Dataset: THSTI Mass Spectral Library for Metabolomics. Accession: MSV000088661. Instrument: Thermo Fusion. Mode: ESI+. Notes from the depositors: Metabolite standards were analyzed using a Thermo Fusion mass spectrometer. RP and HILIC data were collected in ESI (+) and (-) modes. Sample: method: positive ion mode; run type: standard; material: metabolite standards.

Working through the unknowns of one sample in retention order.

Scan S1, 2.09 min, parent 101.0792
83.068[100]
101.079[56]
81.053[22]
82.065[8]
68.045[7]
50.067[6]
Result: Best ion formula, uncertain: C5H10NO+. What was isolated is the M+1 isotope of that ion.

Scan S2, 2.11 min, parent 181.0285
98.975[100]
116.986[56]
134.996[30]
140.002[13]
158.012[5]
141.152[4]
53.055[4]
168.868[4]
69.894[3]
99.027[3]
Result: Likely calcium adduct ion: CaC6H9N2O2+.

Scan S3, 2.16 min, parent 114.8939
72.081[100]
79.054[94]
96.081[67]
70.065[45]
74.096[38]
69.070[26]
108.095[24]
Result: Unknown.

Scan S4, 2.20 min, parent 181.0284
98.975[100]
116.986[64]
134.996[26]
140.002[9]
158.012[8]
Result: Likely calcium adduct ion: CaC6H9N2O2+.

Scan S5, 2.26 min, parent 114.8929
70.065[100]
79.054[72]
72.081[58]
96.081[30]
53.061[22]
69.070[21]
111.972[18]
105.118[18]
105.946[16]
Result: Unknown.

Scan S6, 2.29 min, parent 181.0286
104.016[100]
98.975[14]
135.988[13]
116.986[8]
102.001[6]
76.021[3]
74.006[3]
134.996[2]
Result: Likely inorganic or metal-containing ion. A better scan would help confirm this.

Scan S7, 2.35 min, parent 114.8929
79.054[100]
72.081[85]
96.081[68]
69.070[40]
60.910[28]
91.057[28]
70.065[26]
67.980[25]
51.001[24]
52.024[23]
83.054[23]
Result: No confident match or formula.

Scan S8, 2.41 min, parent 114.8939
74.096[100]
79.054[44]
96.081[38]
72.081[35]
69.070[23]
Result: Unknown.

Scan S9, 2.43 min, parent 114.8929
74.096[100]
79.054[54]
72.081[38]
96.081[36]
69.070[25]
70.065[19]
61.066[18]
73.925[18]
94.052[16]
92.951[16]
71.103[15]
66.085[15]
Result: Unknown.

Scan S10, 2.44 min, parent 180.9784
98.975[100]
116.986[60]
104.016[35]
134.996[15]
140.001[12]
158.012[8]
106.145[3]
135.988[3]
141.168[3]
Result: Likely inorganic or metal-containing ion.

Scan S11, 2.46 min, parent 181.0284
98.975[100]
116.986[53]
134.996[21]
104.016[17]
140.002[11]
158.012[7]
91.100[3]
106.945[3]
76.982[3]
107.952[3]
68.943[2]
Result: Likely inorganic or metal-containing ion.

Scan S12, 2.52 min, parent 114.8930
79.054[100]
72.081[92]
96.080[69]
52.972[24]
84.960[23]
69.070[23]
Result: Not annotated.

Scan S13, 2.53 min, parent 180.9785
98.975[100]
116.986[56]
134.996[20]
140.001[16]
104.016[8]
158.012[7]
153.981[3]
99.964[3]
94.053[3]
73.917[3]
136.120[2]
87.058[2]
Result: Likely inorganic or metal-containing ion.

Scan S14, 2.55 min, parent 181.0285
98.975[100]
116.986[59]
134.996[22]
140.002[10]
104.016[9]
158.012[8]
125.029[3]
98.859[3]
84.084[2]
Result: Likely calcium adduct ion: CaC6H9N2O2+.

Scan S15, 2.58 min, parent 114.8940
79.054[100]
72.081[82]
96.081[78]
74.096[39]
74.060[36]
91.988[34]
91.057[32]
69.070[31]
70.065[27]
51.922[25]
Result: No annotation.
